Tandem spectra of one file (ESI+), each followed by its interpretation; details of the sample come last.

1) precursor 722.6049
(135.1167 1)
(147.1155 2)
(161.1320 2)
(175.1458 1)
(189.1619 1)
(243.2088 2)
(287.2729 1)
(301.2141 3)
(319.2262 4)
(335.2177 7)
(367.3347 1)
(369.3507 100) = C27H45+
(370.3517 1)
(618.6130 7)
(663.5677 2)
(669.5568 1)
(687.5687 4) = C47H75O3+ (H2O + NH3 lost)
(698.6003 10)
(703.5598 82)
(705.5800 2)
(722.6031 18) = C47H80NO4+ (precursor)
Assignment: C47H80NO4+; most likely C47H76O4 as [M+NH4]+. No structure assigned. RT = 523 s

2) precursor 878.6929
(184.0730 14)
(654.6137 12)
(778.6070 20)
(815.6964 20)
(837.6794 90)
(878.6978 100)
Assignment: Ion formula probably C52H97NO7P+. This scan alone may not settle the call. RT = 524 s

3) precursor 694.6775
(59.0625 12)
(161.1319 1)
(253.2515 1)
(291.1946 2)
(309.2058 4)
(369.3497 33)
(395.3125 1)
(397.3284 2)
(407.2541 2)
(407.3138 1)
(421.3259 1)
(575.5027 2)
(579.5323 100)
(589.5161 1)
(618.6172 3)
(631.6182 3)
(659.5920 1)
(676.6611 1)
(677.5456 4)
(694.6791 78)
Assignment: Reads as inorganic or metal-containing ion. This scan alone may not settle the call. RT = 525 s

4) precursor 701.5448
(333.2016 10) = C18H30NaO4+
(341.3033 1)
(342.3091 1)
(369.3496 3)
(370.3535 1)
(371.3565 1)
(372.3611 1)
(383.3140 22)
(411.3452 1)
(523.4739 1) = C33H63O4+ (C12H11Na lost)
(551.5000 13)
(608.5674 4)
(643.5353 1)
(643.6024 1)
(656.5800 20)
(687.5525 16)
(699.2983 1)
(701.5454 100) = C45H74NaO4+ (precursor)
Assignment: Ion formula probably C45H74NaO4+. Another ion of the same compound would help confirm this. RT = 530 s

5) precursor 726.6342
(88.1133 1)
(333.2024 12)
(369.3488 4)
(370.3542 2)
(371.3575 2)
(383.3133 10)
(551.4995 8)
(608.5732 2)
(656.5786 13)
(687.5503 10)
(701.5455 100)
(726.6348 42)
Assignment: Ion formula probably C47H84NO4+. This scan alone may not settle the call. Some main peaks are unassigned, so the spectrum may be mixed. RT = 530 s

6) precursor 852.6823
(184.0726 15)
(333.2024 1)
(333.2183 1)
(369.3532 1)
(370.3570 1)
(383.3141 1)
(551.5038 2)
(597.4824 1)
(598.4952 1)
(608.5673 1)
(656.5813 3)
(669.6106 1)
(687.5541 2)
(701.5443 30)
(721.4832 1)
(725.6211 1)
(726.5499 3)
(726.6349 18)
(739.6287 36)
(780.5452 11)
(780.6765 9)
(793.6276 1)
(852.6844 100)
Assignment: Ion formula probably C50H95NO7P+. This scan alone may not settle the call. RT = 530 s

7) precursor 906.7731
(184.0724 2)
(277.2144 3) = C18H29O2+
(467.3703 1)
(491.3699 6) = C30H51O5+
(493.3850 1)
(507.4031 1)
(533.4210 1)
(575.4991 1)
(577.5165 21) = C37H69O4+
(589.4795 15) = C37H65O5+
(597.4833 1)
(615.4952 23)
(633.5005 1)
(701.5457 6)
(726.5449 1)
(726.6334 5)
(739.6296 9)
(747.6108 13) = C46H83O7+ (C9H21NO lost)
(780.5506 3)
(780.6777 2)
(793.6224 1)
(852.6848 49)
(853.7231 4) = C55H97O6+ (2 H2O + NH3 lost)
(865.6880 3)
(871.7349 24) = C55H99O7+ (H2O + NH3 lost)
(882.7028 10)
(889.7012 2)
(906.7700 100) = C55H104NO8+ (precursor)
Assignment: Ion formula probably C55H104NO8+. RT = 531 s

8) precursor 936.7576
(277.2173 2)
(491.3728 6) = C30H51O5+
(573.4820 4)
(577.5159 21) = C37H69O4+
(587.4802 2)
(589.4789 16) = C37H65O5+
(597.4831 5)
(599.5003 18) = C39H67O4+
(601.5142 5)
(615.4962 24) = C39H67O5+
(619.4656 3)
(621.4858 5) = C41H65O4+
(623.4965 3)
(647.5003 2)
(701.5413 2)
(726.6337 2)
(739.6306 3)
(747.6091 17) = C46H83O7+ (C13H19N lost)
(852.6788 19) = C54H92O7+•
(853.7235 5) = C55H97O6+ (C4H5NO lost)
(871.7339 27) = C55H99O7+ (C4H3N lost)
(878.6970 6)
(882.6980 4)
(883.7183 2)
(901.7234 74) = C59H97O6+ (H2O + NH3 lost)
(906.6852 12)
(906.7689 100)
(918.7415 2)
Assignment: Ion formula probably C59H102NO7+. This scan alone may not settle the call. RT = 531 s

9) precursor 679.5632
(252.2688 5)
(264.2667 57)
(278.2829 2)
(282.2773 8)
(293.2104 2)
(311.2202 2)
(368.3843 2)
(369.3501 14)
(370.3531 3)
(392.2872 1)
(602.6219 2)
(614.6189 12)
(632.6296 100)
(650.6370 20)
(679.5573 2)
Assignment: Ion formula probably C45H75O4+. This scan alone may not settle the call. Some main peaks are unassigned, so the spectrum may be mixed. RT = 532 s

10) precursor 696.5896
(135.1166 1)
(147.1161 2)
(161.1315 2)
(175.1466 1)
(215.1788 1)
(243.2090 2)
(293.2108 10) = C18H29O3+
(311.2203 11) = C18H31O4+
(369.3511 100) = C27H45+
(383.3132 9) = C23H43O4+
(384.3167 7)
(409.3300 15) = C25H45O4+
(410.3331 14)
(549.4852 1)
(550.4924 1)
(577.5162 11) = C37H69O4+ (C8H9N lost)
(578.5190 18)
(581.5395 1)
(632.6298 2)
(633.6358 2)
(651.6500 1)
(679.5629 11) = C45H75O4+ (NH3 lost)
(682.5930 16)
(683.5352 4)
(683.5974 34)
(696.5891 13) = C45H78NO4+ (precursor)
Assignment: C45H78NO4+; most likely C45H74O4 as [M+NH4]+. No structure assigned. RT = 533 s

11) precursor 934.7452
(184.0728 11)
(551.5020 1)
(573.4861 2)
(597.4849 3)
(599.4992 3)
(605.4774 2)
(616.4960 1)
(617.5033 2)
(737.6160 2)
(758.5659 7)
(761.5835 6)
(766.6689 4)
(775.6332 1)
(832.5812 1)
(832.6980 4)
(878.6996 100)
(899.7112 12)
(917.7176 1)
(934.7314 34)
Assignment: Ion formula probably C57H101NNaO7+. Another ion of the same compound would help confirm this. RT = 534 s

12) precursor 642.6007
(252.2677 4) = C17H34N+
(264.2681 49) = C18H34N+
(282.2783 7) = C18H36NO+
(341.3038 15) = C21H41O3+
(391.2852 3)
(413.2644 4)
(478.3896 2)
(602.6161 2)
(607.5645 61) = C39H75O4+ (H2O + NH3 lost)
(614.6218 7)
(625.5739 1)
(632.6326 100)
(642.6019 6) = C39H80NO5+ (precursor)
Assignment: Composition C39H80NO5+; not identified further. RT = 535 s

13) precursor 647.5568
(252.2658 2)
(264.2668 21)
(282.2787 4)
(341.3038 24) = C21H41O3+
(391.2799 2)
(413.2617 2)
(478.3845 2)
(602.6264 1)
(607.5632 100)
(612.5886 2)
(614.6172 6)
(625.5850 1)
(630.6111 1)
(632.6307 76)
(642.6011 8)
(647.5517 31) = C39H76NaO5+ (precursor)
Assignment: Ion formula probably C39H76NaO5+. RT = 535 s

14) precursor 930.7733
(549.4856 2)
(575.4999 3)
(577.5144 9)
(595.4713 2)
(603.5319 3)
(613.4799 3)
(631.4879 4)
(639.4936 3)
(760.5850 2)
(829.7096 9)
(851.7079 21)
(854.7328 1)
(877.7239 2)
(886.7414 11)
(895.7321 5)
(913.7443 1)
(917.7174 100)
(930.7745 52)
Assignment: Ion formula probably C57H104NO8+. This scan alone may not settle the call. Some main peaks are unassigned, so the spectrum may be mixed. RT = 537 s

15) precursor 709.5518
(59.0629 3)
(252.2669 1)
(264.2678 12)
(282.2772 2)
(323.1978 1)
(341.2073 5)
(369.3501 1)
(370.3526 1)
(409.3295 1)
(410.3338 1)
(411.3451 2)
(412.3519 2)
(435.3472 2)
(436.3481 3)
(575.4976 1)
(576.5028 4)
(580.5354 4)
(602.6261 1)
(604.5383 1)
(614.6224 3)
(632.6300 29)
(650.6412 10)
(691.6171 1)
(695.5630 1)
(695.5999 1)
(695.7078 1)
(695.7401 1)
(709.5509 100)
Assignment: Ion formula probably C47H74NaO3+. Another ion of the same compound would help confirm this. RT = 537 s

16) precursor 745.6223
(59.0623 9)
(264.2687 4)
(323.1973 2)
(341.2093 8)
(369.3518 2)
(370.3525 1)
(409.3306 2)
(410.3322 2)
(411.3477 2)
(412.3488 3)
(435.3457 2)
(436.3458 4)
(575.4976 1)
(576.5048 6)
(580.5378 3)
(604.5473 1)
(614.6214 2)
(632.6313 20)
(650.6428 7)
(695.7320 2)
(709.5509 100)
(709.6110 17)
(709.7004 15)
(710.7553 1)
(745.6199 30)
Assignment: Ion formula probably C42H86N2O6P+. This scan alone may not settle the call. Some main peaks are unassigned, so the spectrum may be mixed. RT = 538 s

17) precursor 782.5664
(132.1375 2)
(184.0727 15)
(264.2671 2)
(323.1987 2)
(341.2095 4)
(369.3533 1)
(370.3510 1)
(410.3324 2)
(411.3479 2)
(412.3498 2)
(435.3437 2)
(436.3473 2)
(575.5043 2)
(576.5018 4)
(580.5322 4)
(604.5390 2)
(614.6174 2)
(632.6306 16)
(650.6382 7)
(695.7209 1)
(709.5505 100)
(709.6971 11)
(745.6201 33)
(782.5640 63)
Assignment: A weak lead: PC 34:1, C42H82NO8P, [M+Na]+. Another ion of the same compound would help confirm this. RT = 538 s

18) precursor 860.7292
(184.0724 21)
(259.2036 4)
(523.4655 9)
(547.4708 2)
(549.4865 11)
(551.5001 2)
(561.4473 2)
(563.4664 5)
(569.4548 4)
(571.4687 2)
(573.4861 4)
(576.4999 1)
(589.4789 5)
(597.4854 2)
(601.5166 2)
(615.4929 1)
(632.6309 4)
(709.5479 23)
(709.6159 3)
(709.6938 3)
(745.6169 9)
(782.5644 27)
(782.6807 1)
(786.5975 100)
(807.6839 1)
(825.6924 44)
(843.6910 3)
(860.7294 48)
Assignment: Ion formula probably C53H98NO7+. This scan alone may not settle the call. Some main peaks are unassigned, so the spectrum may be mixed. RT = 538 s

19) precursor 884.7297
(259.2051 6) = C18H27O+
(523.4705 16) = C33H63O4+
(547.4711 16) = C35H63O4+
(549.4856 38) = C35H65O4+
(561.4481 4) = C35H61O5+
(563.4628 12) = C35H63O5+
(569.4535 8) = C37H61O4+
(573.4838 13) = C37H65O4+
(575.5030 9) = C37H67O4+
(585.4484 4) = C37H61O5+
(587.4647 10) = C37H63O5+
(589.4803 16) = C37H65O5+
(593.4516 4)
(595.4673 4)
(597.4835 4) = C39H65O4+
(601.5168 4) = C39H69O4+
(611.4615 6)
(613.4794 8) = C39H65O5+
(709.5493 16)
(745.6192 6)
(782.5633 23)
(786.5953 80)
(825.6952 65) = C53H93O6+ (C2H5NO lost)
(843.6965 4)
(849.6943 43) = C55H93O6+ (H2O + NH3 lost)
(860.7280 56)
(867.7034 38) = C55H95O7+ (NH3 lost)
(884.7286 100) = C55H98NO7+ (precursor)
Assignment: Composition C55H98NO7+; not identified further. This scan alone may not settle the call. RT = 538 s

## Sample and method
Organism: Homo sapiens
Study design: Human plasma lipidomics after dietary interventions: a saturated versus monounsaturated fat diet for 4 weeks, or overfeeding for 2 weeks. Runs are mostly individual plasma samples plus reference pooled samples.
Material: plasma
Project: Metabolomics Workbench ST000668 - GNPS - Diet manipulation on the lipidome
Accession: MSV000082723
